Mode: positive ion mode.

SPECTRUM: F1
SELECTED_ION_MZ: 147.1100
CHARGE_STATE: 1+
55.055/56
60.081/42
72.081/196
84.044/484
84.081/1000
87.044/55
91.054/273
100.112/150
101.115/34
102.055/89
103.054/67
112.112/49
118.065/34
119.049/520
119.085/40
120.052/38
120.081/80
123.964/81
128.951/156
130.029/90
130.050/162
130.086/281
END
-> No confident match or formula. tR 0.5 min.

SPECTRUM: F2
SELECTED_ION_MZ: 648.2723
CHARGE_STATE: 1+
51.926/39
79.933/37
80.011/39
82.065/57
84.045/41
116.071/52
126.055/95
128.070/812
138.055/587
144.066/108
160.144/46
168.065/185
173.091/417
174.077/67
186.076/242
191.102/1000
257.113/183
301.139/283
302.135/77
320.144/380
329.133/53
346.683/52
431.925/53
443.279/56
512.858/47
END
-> Likely formula C26H41N5O14 ([M+H]+, ion C26H42N5O14+). tR 0.5 min.
Peak formulas, by exact mass: 82.065 C5H8N+ | 84.045 C4H6NO+ | 116.071 C5H10NO2+ | 126.055 C6H8NO2+ | 128.070 C6H10NO2+ | 138.055 C7H8NO2+ | 144.066 C6H10NO3+ | 160.144 C7H18N3O+ | 168.065 C8H10NO3+ | 173.091 C7H13N2O3+ | 174.077 C8H8N5+ | 186.076 C8H12NO4+ | 191.102 C7H15N2O4+ | 257.113 C11H17N2O5+ | 301.139 C13H21N2O6+ | 302.135 C12H20N3O6+
Chance of each structure: CC(=O)NC1C2OCC(O2)C(O)C1OC(C)C(=O)NC(C)C(=O)NC(CCC(=O)NC(CCCC(N)C(=O)O)C(=O)O)C(=O)O as [M+H]+, p=21% | CC(=O)NC1C(O)OC(CO)C(O)C1OC(C)C(=O)NC(C)C(=O)NC(CCC(=O)NC(CCCC(N)C(=O)O)C(=O)O)C(=O)O as [M+H-H2O]+, p=13% | none of these, p=66%

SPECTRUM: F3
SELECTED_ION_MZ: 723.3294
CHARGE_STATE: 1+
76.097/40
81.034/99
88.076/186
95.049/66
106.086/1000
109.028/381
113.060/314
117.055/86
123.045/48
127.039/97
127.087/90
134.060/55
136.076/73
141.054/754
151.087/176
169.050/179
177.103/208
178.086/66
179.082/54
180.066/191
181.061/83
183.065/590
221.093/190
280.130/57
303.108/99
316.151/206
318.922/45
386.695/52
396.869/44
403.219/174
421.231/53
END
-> Low-mass fragments fit 151.087 C8H11N2O+, 141.054 C7H9O3+, 136.076 C8H10NO+, 127.087 C6H11N2O+, 127.039 C6H7O3+, 117.055 C5H9O3+, 113.060 C6H9O2+, 109.028 C6H5O2+, 106.086 C4H12NO2+, 95.049 C6H7O+, 88.076 C4H10NO+, 81.034 C5H5O+. tR 0.7 min.

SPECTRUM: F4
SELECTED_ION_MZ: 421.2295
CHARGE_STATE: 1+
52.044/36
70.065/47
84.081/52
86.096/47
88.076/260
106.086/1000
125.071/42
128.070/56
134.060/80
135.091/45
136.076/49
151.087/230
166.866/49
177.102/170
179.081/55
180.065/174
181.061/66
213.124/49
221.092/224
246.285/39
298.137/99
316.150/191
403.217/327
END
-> Ranked ion formulas (unconfirmed): C17H33N4O8+ 0.14. Low-mass fragments fit 151.087 C8H11N2O+, 106.086 C4H12NO2+, 88.076 C4H10NO+, 84.081 C5H10N+. tR 0.7 min.

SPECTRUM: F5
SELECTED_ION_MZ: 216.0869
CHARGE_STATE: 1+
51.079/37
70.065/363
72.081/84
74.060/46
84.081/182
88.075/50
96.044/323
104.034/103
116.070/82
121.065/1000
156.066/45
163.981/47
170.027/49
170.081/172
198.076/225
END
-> Likely formula C9H13NO5 ([M+H]+, ion C9H14NO5+). Class: Carboxylic acids and derivatives. tR 0.7 min.
Peak formulas, by exact mass: 70.065 C4H8N+ | 72.081 C4H10N+ | 74.060 C3H8NO+ | 84.081 C5H10N+ | 88.075 C4H10NO+ | 96.044 C5H6NO+ | 104.034 C3H6NO3+ | 116.070 C5H10NO2+ | 121.065 C8H9O+ (loss of CH5NO4) | 156.066 C7H10NO3+ (loss of C2H4O2) | 170.081 C8H12NO3+ (loss of CH2O2) | 198.076 C9H12NO4+ (loss of H2O)
Chance of each structure for C9H13NO5 [M+H]+: Succinyl-L-proline, O=C(O)CCC(=O)N1CCCC1C(=O)O, p=17% | none of these, p=83%

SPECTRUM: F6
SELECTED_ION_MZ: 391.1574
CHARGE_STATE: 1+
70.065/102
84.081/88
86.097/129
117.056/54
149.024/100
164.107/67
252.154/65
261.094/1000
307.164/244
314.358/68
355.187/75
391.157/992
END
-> Low-mass fragments fit 164.107 C10H14NO+, 86.097 C5H12N+, 84.081 C5H10N+, 70.065 C4H8N+. tR 0.8 min.

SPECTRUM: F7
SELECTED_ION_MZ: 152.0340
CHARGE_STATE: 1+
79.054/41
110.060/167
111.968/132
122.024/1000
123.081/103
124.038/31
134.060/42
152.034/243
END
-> Ranked ion formulas (unconfirmed): C7H6NO3+ 0.25. Losses from the precursor: CH2O to 122.024. tR 1.5 min.

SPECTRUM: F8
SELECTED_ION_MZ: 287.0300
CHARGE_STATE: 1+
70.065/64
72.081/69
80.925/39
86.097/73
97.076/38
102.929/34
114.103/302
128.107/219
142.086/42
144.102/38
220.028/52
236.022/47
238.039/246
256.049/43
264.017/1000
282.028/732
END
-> Low-mass fragments fit 86.097 C5H12N+, 72.081 C4H10N+, 70.065 C4H8N+. tR 1.6 min.

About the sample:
Source: Mus musculus
Acquired on: Q Exactive
Latitude and longitude as deposited: 42.06 N, 87.67 W
Strain: C57BL/6N
Method: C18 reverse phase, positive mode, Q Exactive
Treatment: BBS (control)
Sleep: sleep deprivation
Material: stool
Extract: methanol-water (1:1)
Time: pre sleep deprivation
Project: ONR Primary - Stool
Keywords: sleep, GNPS, ONR, Stool, Metabolomics
